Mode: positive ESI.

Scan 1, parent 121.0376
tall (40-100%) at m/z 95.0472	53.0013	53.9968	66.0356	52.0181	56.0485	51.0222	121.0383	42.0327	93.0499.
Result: Tentative composition C6H5N2O+. This scan alone may not settle the call. Elutes at 2.4 min. Energy setting: 20.

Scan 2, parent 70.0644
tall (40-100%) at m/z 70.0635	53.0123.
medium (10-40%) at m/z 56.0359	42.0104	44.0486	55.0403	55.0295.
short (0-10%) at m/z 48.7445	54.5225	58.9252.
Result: Ion formula C4H8N+; adduct and structure open. This scan alone may not settle the call. Elutes at 2.4 min. Energy setting: 20.

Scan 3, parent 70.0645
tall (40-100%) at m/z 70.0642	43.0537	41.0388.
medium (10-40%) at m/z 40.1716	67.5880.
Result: Ion formula C4H8N+; adduct and structure open. May be an in-source fragment. Confidence 0.98. Elutes at 2.4 min. Energy setting: 20.
Fragment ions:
  41.0388 = C3H5+ loss of CH3N
  43.0537 = C3H7+ loss of HCN
  70.0642 = precursor

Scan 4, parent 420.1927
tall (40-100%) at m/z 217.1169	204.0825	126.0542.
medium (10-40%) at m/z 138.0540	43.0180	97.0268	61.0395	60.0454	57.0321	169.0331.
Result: Ion C17H30N3O9+, likely [M+H]+ of C17H29N3O9; structure open. This scan alone may not settle the call. Confidence 0.87. Elutes at 2.3 min. Energy setting: 20.
Possible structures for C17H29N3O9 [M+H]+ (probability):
  CC(=O)NC1C(OC(C)C(N)C(=O)N2CCCC2C(=O)O)OC(CO)C(O)C1O (in silico), p=0.16
  not listed, p=0.84
Fragment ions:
  43.0180 = C2H3O+
  57.0321 = C3H5O+
  60.0454 = C2H6NO+
  97.0268 = C5H5O2+
  126.0542 = C6H8NO2+
  138.0540 = C7H8NO2+
  169.0331 = C4H9O7+
  217.1169 = C9H17N2O4+

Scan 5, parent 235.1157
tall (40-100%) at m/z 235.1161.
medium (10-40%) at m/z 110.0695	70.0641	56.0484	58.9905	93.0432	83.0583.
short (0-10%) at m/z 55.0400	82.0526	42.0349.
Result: [M+H]+ of C11H14N4O2; best candidate, uncertain: Cyclo(his-pro), O=C1C(Cc2cnc[nH]2)N=C(O)C2CCCN12. Class: Carboxylic acids and derivatives. Confidence 0.61. Elutes at 2.4 min. Energy setting: 20.
Possible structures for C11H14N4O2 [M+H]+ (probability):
  Cyclo(his-pro), O=C1C(Cc2cnc[nH]2)N=C(O)C2CCCN12, p=0.61
  not listed, p=0.39
Fragment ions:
  42.0349 = C2H4N+
  56.0484 = C3H6N+
  70.0641 = C4H8N+
  83.0583 = C4H7N2+
  93.0432 = C5H5N2+
  110.0695 = C5H8N3+
  235.1161 = precursor

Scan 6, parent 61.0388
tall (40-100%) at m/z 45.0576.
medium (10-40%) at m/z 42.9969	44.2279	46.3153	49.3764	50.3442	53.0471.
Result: Tentative composition CH5N2O+. Some main peaks are unassigned, so the spectrum may be mixed. Elutes at 2.4 min. Energy setting: 20.

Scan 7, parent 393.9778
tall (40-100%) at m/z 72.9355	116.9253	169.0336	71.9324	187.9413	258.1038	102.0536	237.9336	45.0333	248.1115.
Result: Small ions: 102.0536 C4H8NO2+, 45.0333 C2H5O+. No formula scored well. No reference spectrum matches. Elutes at 2.4 min. Energy setting: 20.

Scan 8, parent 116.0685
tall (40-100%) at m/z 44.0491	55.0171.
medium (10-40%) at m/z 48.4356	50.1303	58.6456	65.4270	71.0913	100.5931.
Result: Tentative composition C5H10NO2+. This scan alone may not settle the call. Confidence 0.83. Elutes at 2.5 min. Energy setting: 20.
Fragment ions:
  44.0491 = C2H6N+ loss of C3H4O2
  55.0171 = C3H3O+ loss of C2H7NO

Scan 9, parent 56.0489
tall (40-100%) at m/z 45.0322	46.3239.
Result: Ion formula C3H6N+; adduct and structure open. May be an in-source fragment. Some main peaks are unassigned, so the spectrum may be mixed. Elutes at 2.5 min. Energy setting: 20.

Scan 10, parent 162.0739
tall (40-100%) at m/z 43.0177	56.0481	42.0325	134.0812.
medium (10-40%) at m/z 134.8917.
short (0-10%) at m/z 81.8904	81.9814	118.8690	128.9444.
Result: [M+H]+ of C6H11NO4; best candidate, uncertain: Aminoadipate, NC(CCCC(=O)O)C(=O)O. Class: Carboxylic acids and derivatives. This scan alone may not settle the call. Confidence 0.66. Elutes at 2.5 min. Energy setting: 20.
Possible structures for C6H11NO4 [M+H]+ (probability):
  Aminoadipate, NC(CCCC(=O)O)C(=O)O, p=0.66
  not listed, p=0.34
Fragment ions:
  42.0325 = C2H4N+
  43.0177 = C2H3O+
  56.0481 = C3H6N+
  134.0812 = C5H12NO3+ loss of CO

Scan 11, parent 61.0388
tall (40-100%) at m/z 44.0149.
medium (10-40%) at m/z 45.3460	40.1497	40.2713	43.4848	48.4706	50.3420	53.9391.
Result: Ion formula CH5N2O+; adduct and structure open. This scan alone may not settle the call. Elutes at 2.4 min. Energy setting: 20.

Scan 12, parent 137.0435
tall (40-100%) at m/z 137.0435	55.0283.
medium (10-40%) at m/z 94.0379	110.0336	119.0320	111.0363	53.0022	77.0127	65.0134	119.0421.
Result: [M+H]+ of C5H4N4O; best candidate, uncertain: Hypoxanthine, Oc1ncnc2nc[nH]c12. Class: Imidazopyrimidines. This scan alone may not settle the call. Confidence 0.68. Elutes at 2.4 min. Energy setting: 20.
Possible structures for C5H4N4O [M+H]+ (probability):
  Hypoxanthine, Oc1ncnc2nc[nH]c12, p=0.68
  Allopurinol, Oc1ncnc2n[nH]cc12, p=0.07
  not listed, p=0.25
Fragment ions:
  53.0022 = C3HO+ loss of C2H4N4
  55.0283 = C2H3N2+ loss of C3H2N2O
  65.0134 = C3HN2+ loss of C2H4N2O
  77.0127 = C4HN2+ loss of CH4N2O
  94.0379 = C4H4N3+ loss of HNCO
  110.0336 = C4H4N3O+ loss of HCN
  137.0435 = precursor

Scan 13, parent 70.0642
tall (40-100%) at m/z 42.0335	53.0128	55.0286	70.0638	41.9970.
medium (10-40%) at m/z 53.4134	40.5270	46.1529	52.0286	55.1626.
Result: Ion formula C4H8N+; adduct and structure open. This scan alone may not settle the call. Some main peaks are unassigned, so the spectrum may be mixed. Elutes at 2.4 min. Energy setting: 20.

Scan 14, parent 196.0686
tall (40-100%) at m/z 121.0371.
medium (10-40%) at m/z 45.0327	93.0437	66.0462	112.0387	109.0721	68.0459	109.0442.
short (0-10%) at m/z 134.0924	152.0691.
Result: Ion formula C8H10N3O3+; adduct and structure open. This scan alone may not settle the call. Some main peaks are unassigned, so the spectrum may be mixed. Elutes at 2.4 min. Energy setting: 20.

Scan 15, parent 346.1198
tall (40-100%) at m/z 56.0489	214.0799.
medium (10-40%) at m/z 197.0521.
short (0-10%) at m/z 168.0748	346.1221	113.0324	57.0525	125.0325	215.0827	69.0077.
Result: [M+H]+ of C13H19N3O8; best candidate, uncertain: 3-(3-amino-3-carboxypropyl)uridine, NC(CCn1c(=O)ccn(C2OC(CO)C(O)C2O)c1=O)C(=O)O. Class: Pyrimidine nucleosides. Confidence 0.68. Elutes at 2.4 min. Energy setting: 20.
Possible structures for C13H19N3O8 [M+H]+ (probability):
  3-(3-amino-3-carboxypropyl)uridine, NC(CCn1c(=O)ccn(C2OC(CO)C(O)C2O)c1=O)C(=O)O, p=0.68
  NC(CC(=O)O)Cn1c(=O)ccn(C2OC(CO)C(O)C2O)c1=O, p=0.03
  not listed, p=0.29
Fragment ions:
  56.0489 = C3H6N+
  168.0748 = C7H10N3O2+
  214.0799 = C8H12N3O4+
  346.1221 = precursor

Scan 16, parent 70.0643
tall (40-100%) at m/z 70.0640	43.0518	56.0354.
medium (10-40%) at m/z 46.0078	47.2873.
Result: Ion formula C4H8N+; adduct and structure open. This scan alone may not settle the call. Elutes at 2.4 min. Energy setting: 20.

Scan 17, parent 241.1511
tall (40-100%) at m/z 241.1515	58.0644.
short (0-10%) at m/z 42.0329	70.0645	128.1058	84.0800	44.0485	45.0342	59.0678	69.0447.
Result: Tentative composition C12H21N2O3+. Confidence 0.88. Elutes at 2.4 min. Energy setting: 20.
Fragment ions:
  42.0329 = C2H4N+
  44.0485 = C2H6N+
  45.0342 = C2H5O+
  58.0644 = C3H8N+
  69.0447 = C3H5N2+
  70.0645 = C4H8N+
  84.0800 = C5H10N+
  128.1058 = C7H14NO+
  241.1515 = precursor

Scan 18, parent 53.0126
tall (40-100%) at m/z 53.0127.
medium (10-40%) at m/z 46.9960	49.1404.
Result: Tentative composition C2HN2+. May be an in-source fragment. Elutes at 2.3 min. Energy setting: 20.

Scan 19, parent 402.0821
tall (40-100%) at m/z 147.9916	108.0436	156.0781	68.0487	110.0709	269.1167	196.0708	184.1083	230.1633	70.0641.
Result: Tentative composition C12H20NO14+. This ion alone may not settle the call. Confidence 0.60. Elutes at 2.3 min. Energy setting: 20.
Fragment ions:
  68.0487 = C4H6N+
  70.0641 = C4H8N+
  108.0436 = C6H6NO+

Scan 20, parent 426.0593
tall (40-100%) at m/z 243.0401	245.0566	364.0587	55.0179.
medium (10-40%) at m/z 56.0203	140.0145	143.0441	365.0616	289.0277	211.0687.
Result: Small ions: 55.0179 C3H3O+. Candidate ion formulas, none certain: C19H17NNaO7S+ (95% of fragment height). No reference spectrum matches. Elutes at 2.3 min. Energy setting: 20.

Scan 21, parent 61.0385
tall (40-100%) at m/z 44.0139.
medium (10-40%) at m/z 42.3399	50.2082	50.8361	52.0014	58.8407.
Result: Ion formula CH5N2O+; adduct and structure open. This scan alone may not settle the call. Some main peaks are unassigned, so the spectrum may be mixed. Elutes at 2.4 min. Energy setting: 20.

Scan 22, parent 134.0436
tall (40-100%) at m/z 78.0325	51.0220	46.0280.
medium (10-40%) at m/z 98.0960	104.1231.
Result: Tentative composition C4H8NO4+. Confidence 0.64. Elutes at 2.5 min. Energy setting: 20.
Possible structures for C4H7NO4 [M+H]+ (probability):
  Iminodiacetic acid, O=C(O)CNCC(=O)O, p=0.14
  not listed, p=0.86
Fragment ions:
  46.0280 = CH4NO+ loss of C3H4O3

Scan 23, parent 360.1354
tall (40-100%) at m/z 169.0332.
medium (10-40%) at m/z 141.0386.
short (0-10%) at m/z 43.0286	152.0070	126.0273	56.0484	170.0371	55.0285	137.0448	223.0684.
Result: Small ions: 56.0484 C3H6N+. Candidate ion formulas, none certain: C14H22N3O8+ (97% of fragment height). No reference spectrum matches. Elutes at 2.4 min. Energy setting: 20.

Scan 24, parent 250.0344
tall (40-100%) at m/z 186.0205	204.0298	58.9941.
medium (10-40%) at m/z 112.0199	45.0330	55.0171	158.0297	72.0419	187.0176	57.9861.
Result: Tentative composition C8H12NO6S+. Class: Carboxylic acids and derivatives. This scan alone may not settle the call. Confidence 0.85. Elutes at 2.5 min. Energy setting: 20.
Fragment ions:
  45.0330 = C2H5O+
  55.0171 = C3H3O+
  58.9941 = C2H3S+
  112.0199 = C5H6NS+
  186.0205 = C7H8NO3S+ loss of CH2O2 + H2O
  204.0298 = C7H10NO4S+ loss of CH2O2

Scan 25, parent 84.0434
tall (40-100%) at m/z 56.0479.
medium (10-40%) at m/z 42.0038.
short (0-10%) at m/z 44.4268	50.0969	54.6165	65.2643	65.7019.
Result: Ion formula C4H6NO+; adduct and structure open. This scan alone may not settle the call. Confidence 0.98. Elutes at 2.4 min. Energy setting: 20.
Fragment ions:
  56.0479 = C3H6N+ loss of CO

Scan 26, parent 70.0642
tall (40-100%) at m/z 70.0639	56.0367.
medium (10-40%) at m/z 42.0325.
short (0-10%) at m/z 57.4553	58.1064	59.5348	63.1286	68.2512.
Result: Ion formula C4H8N+; adduct and structure open. This scan alone may not settle the call. Elutes at 2.4 min. Energy setting: 20.

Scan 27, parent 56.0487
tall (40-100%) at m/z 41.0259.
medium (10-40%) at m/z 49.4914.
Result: Ion formula C3H6N+; adduct and structure open. May be an in-source fragment. Confidence 0.91. Elutes at 2.5 min. Energy setting: 20.

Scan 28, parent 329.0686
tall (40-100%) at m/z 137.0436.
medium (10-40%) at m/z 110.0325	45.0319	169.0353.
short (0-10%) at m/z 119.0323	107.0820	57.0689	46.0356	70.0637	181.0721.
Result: Small ions: 110.0325 C4H4N3O+, 70.0637 C4H8N+, 57.0689 C4H9+, 45.0319 C2H5O+. Candidate ion formulas, none certain: C15H13N4O3S+ (77% of fragment height); C9H14N4NaO8+ (77% of fragment height). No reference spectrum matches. Elutes at 2.3 min. Energy setting: 20.

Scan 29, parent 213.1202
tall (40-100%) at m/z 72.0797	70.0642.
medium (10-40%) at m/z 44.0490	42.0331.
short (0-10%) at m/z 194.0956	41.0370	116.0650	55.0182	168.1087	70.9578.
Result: Ion C10H17N2O3+, likely [M+H]+ of C10H16N2O3; structure open. This scan alone may not settle the call. Confidence 0.77. Elutes at 2.5 min. Energy setting: 20.
Fragment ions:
  41.0370 = C3H5+
  42.0331 = C2H4N+
  44.0490 = C2H6N+
  55.0182 = C3H3O+
  70.0642 = C4H8N+
  72.0797 = C4H10N+

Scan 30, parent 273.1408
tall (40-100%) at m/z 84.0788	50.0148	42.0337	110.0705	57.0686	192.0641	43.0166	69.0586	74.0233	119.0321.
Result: Small ions: 84.0788 C5H10N+, 74.0233 C2H4NO2+, 57.0686 C4H9+, 43.0166 C2H3O+, 42.0337 C2H4N+. Often a marker: 84.0788 (lysine or pipecolate immonium); isomers are possible. No formula scored well. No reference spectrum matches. Elutes at 2.5 min. Energy setting: 20.

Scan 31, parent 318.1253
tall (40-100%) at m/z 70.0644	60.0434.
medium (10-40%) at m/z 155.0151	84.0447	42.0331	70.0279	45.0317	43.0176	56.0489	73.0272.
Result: Candidate ion formulas, none certain: C16H20N3O2S+ (89% of fragment height). If right, neutral C16H19N3O2S, [M+H]+. Under C16H20N3O2S+: assigned ions: 155.0151 C7H7O2S+, 84.0447 C4H6NO+, 73.0272 C3H5O2+, 70.0644 C4H8N+, 70.0279 C3H4NO+, 60.0434 C2H6NO+, 56.0489 C3H6N+, 43.0176 C2H3O+, 42.0331 C2H4N+. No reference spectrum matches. Elutes at 2.5 min. Energy setting: 20.

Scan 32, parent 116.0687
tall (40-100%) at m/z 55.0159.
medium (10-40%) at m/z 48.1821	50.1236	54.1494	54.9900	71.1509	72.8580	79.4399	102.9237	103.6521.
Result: Tentative composition C5H10NO2+. This scan alone may not settle the call. Some main peaks are unassigned, so the spectrum may be mixed. Elutes at 2.5 min. Energy setting: 20.

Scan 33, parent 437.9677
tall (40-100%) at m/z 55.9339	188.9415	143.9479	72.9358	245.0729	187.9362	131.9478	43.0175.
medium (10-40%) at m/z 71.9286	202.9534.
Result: Likely inorganic or metal-containing ion. Confidence 0.65. Elutes at 2.4 min. Energy setting: 20.

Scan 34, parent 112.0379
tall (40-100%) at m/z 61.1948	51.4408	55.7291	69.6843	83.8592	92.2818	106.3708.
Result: Ion formula C5H6NO2+; adduct and structure open. This scan alone may not settle the call. Some main peaks are unassigned, so the spectrum may be mixed. Elutes at 2.5 min. Energy setting: 20.

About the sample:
Source: Homo sapiens
Mass spectrometer: Bruker TIMS tof MS
Study design: Evaluates filter aided sample preparation (FASP) as a way to isolate both protein and metabolite fractions from one urine sample. Metabolite profiles of FASP filtrate and FASP residue (concentrate) are compared with untreated raw urine by LC-MS.
This injection: material: urine; extract: FASP filtrate; factor: Metabolite peak Area; sample source: Urine; chromatography: Reversed phase; Bruker Intensity Solo 1.8 C18-2 (2.1 × 100 mm 1.8 μm 90 Å)
Project: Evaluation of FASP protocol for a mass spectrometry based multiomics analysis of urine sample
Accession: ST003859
